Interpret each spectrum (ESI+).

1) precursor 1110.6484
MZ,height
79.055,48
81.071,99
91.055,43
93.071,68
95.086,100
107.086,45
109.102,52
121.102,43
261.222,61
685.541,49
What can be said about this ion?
Fragments with one fitting formula: 109.102 C8H13+, 107.086 C8H11+, 95.086 C7H11+, 93.071 C7H9+, 91.055 C7H7+, 81.071 C6H9+, 79.055 C6H7+. Possible markers: 91.055 (benzyl or tropylium). Elutes at 14.9 min.

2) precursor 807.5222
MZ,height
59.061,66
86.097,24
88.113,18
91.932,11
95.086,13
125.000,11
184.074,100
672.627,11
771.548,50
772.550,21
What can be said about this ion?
Mass differences fit HCl to 771.548. Fragments with one fitting formula: 95.086 C7H11+, 88.113 C5H14N+, 86.097 C5H12N+, 59.061 C2H7N2+. Elutes at 15.0 min.

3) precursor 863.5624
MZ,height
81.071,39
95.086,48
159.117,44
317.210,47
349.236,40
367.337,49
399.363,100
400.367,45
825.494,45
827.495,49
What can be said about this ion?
Fragments with one fitting formula: 95.086 C7H11+, 81.071 C6H9+. Elutes at 15.1 min.

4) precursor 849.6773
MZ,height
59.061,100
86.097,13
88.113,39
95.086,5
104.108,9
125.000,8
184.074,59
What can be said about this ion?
Fragments with one fitting formula: 104.108 C5H14NO+, 95.086 C7H11+, 88.113 C5H14N+, 86.097 C5H12N+, 59.061 C2H7N2+. Elutes at 15.2 min.

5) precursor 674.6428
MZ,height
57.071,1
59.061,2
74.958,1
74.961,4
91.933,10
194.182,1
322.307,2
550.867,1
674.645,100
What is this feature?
The ion is C42H85NNaO3+. Another ion of the same compound would help confirm this. Elutes at 15.2 min.

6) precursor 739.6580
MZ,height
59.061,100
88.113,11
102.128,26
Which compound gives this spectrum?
Candidate ion formulas, none certain: C44H87N2O6+, score 0.24. Fragments with one fitting formula: 102.128 C6H16N+, 88.113 C5H14N+, 59.061 C2H7N2+. Elutes at 15.3 min.

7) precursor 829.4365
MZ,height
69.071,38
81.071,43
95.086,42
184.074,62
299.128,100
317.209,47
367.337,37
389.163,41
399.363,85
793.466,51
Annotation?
Mass differences fit HCl to 793.466. Fragments with one fitting formula: 95.086 C7H11+, 81.071 C6H9+, 69.071 C5H9+. Elutes at 15.7 min.

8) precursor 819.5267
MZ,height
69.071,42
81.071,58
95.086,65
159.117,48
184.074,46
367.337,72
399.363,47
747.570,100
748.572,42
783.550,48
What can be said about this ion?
Mass differences fit HCl to 783.550. Fragments with one fitting formula: 95.086 C7H11+, 81.071 C6H9+, 69.071 C5H9+. Elutes at 15.7 min.

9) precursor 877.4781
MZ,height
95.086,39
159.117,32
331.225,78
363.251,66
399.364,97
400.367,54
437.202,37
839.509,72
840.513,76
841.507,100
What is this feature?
Mass differences fit HCl to 841.507. Fragments with one fitting formula: 95.086 C7H11+. Elutes at 15.8 min.

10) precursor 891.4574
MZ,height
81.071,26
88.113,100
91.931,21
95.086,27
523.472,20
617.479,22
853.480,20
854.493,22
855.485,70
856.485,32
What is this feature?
Mass differences fit HCl to 855.485. Fragments with one fitting formula: 95.086 C7H11+, 88.113 C5H14N+, 81.071 C6H9+. Elutes at 15.8 min.

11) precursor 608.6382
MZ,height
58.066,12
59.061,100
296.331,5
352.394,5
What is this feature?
Fragments with one fitting formula: 59.061 C2H7N2+, 58.066 C3H8N+. Elutes at 15.9 min.

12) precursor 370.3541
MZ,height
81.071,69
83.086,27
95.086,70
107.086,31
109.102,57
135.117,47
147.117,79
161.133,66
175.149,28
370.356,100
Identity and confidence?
The ion is C27H45+. Class: Steroids and steroid derivatives. What was isolated is the M+1 isotope of that ion. Elutes at 15.9 min.

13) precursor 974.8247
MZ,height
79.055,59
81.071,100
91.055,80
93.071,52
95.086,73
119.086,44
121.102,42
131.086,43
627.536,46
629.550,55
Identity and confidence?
The ion is C63H108NO6+. Class: Glycerolipids. This scan alone may not settle the call. Elutes at 16.3 min.
Annotated peaks: m/z 79.055 C6H7+ | m/z 81.071 C6H9+ | m/z 91.055 C7H7+ | m/z 93.071 C7H9+ | m/z 95.086 C7H11+ | m/z 119.086 C9H11+ | m/z 121.102 C9H13+ | m/z 131.086 C10H11+ | m/z 627.536 C41H71O4+ | m/z 629.550 C41H73O4+

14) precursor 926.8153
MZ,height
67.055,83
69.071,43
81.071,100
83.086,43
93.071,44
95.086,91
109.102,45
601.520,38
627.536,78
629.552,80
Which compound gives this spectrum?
Tentative composition C59H108NO6+. Elutes at 16.5 min.
Annotated peaks: m/z 67.055 C5H7+ | m/z 69.071 C5H9+ | m/z 81.071 C6H9+ | m/z 83.086 C6H11+ | m/z 93.071 C7H9+ | m/z 95.086 C7H11+ | m/z 109.102 C8H13+ | m/z 601.520 C39H69O4+ | m/z 627.536 C41H71O4+ | m/z 629.552 C41H73O4+

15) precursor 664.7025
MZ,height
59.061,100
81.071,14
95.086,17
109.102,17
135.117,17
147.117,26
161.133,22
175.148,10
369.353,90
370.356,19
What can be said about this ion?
Fragments with one fitting formula: 109.102 C8H13+, 95.086 C7H11+, 81.071 C6H9+, 59.061 C2H7N2+. Elutes at 16.6 min.

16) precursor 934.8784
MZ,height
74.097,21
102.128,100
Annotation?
Tentative composition C59H114NO6+. What was isolated is the M+2 isotope of that ion. Elutes at 16.8 min.

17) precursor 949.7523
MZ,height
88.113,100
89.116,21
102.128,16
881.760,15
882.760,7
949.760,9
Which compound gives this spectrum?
Fragments with one fitting formula: 102.128 C6H16N+, 88.113 C5H14N+. Elutes at 16.9 min.

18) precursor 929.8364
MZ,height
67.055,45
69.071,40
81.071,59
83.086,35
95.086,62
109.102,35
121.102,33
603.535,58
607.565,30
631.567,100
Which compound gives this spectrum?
Tentative composition C59H110NO6+. Elutes at 17.0 min.

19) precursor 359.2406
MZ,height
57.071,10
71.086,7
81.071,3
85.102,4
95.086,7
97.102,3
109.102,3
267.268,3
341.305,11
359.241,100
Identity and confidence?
Ion C17H36NaO6+, likely [M+Na]+ of C17H36O6; structure open. Class: Organooxygen compounds. Another ion of the same compound would help confirm this. Elutes at 17.2 min.
Annotated peaks: m/z 57.071 C4H9+ | m/z 71.086 C5H11+ | m/z 81.071 C6H9+ | m/z 85.102 C6H13+ | m/z 95.086 C7H11+ | m/z 97.102 C7H13+ | m/z 109.102 C8H13+ | m/z 359.241 C17H36NaO6+ (precursor)

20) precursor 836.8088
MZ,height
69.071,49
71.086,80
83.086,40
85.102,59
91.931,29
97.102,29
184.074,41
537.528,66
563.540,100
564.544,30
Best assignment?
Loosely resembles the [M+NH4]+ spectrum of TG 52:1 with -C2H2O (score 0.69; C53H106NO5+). Fragments with one fitting formula: 97.102 C7H13+, 85.102 C6H13+, 83.086 C6H11+, 71.086 C5H11+, 69.071 C5H9+. Elutes at 17.2 min.

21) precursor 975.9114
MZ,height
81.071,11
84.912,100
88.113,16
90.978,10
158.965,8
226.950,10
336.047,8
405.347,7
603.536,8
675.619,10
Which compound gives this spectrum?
Tentative composition C61H119N2O6+. Another ion of the same compound would help confirm this. Some main peaks are unassigned, so the spectrum may be mixed. Elutes at 17.7 min.

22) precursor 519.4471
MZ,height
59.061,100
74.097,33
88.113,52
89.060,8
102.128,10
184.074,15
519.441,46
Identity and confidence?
Fragments with one fitting formula: 102.128 C6H16N+, 89.060 C4H9O2+, 88.113 C5H14N+, 74.097 C4H12N+, 59.061 C2H7N2+. Elutes at 17.7 min.

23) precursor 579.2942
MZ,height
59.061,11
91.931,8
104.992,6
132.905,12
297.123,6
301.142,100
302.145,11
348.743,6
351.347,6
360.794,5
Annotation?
Tentative composition C32H44NaO8+. This scan alone may not settle the call. Elutes at 18.9 min.
Annotated peaks: m/z 301.142 C16H22NaO4+

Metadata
Species: Homo sapiens
MS platform: Q-Exactive
Preparation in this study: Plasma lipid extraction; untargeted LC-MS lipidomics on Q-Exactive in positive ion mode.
Material: plasma
Method: positive mode LC-MS, Q-Exactive
Clinical group: normal control
Project: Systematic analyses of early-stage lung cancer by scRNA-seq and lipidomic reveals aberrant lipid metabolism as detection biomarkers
